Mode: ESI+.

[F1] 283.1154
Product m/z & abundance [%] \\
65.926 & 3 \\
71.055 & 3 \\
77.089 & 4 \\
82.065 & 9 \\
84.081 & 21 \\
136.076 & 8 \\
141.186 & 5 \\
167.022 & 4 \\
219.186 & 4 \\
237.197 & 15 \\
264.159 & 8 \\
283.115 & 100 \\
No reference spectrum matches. No formula scored well. Small ions: 136.076 C8H10NO+, 84.081 C5H10N+, 82.065 C5H8N+. Commonly read as 136.076 (tyrosine immonium), 84.081 (lysine or pipecolate immonium), though other structures fit. Retention time: 2.6 min.

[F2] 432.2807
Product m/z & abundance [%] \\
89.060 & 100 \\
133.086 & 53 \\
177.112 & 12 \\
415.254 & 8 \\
Likely Nonaethylene glycol, OCCOCCOCCOCCOCCOCCOCCOCCOCCO (C18H38O10, [M+NH4]+). Likely class: Organooxygen compounds. Confidence 0.88. Retention time: 2.6 min.
Possible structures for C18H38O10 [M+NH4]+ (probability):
- 0.88 Nonaethylene glycol, OCCOCCOCCOCCOCCOCCOCCOCCOCCO
- 0.12 something else

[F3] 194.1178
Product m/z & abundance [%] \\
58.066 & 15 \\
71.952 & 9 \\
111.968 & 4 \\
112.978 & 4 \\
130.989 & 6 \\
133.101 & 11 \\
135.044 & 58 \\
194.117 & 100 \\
Likely formula C11H16NO2 ([M]+, ion C11H16NO2+). Confidence 0.80. Retention time: 2.6 min.
Possible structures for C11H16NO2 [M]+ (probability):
- 0.48 (4-carboxyphenyl)methyl-trimethylazanium, C[N+](C)(C)Cc1ccc(C(=O)O)cc1
- 0.03 (3-carboxyphenyl)methyl-trimethylazanium, C[N+](C)(C)Cc1cccc(C(=O)O)c1
- 0.49 something else

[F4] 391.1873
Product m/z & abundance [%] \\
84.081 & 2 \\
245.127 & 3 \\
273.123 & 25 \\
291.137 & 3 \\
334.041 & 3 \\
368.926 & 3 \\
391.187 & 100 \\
Tentative composition C20H27N2O6+. This scan alone may not settle the call. Confidence 0.71. Retention time: 2.6 min.

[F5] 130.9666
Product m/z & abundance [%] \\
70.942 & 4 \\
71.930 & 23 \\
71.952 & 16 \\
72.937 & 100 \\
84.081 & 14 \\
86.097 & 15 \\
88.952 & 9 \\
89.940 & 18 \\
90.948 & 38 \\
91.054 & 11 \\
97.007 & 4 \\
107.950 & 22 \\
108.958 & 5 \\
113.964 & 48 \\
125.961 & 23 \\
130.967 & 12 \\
Likely inorganic or metal-containing ion. Confidence 0.80. Retention time: 2.7 min.

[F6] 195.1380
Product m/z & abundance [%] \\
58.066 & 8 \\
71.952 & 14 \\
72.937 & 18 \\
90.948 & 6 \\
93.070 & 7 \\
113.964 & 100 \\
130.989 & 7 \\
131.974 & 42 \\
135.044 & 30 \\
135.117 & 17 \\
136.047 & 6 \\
Likely formula C12H18O2 ([M+H]+, ion C12H19O2+). Some main peaks are unassigned, so the spectrum may be mixed. Retention time: 2.7 min.

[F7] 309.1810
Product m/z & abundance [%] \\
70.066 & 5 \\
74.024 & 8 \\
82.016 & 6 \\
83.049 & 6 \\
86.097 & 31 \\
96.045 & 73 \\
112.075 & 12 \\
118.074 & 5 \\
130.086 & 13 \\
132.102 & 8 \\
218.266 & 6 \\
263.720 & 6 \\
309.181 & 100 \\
Tentative composition C16H25N2O4+. This scan alone may not settle the call. Confidence 0.66. Retention time: 2.7 min.

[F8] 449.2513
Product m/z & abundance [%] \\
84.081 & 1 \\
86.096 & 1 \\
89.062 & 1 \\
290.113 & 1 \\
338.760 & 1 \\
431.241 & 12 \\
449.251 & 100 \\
Composition C23H38NaO7+; not identified further. This scan alone may not settle the call. Confidence 0.92. Retention time: 2.8 min.

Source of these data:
Species: Rattus norvegicus
Instrument: Q Exactive
Preparation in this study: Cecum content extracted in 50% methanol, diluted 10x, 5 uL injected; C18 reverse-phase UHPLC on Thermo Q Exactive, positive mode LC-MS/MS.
Sample metadata: extract: 50% MeOH; method: C18 reverse phase, positive mode, Q Exactive; setting: site MI; material: cecum
Project: CMI - SEED - Cecum Metabolomics
Tags: rat, cecum, SEED, CMI
Repository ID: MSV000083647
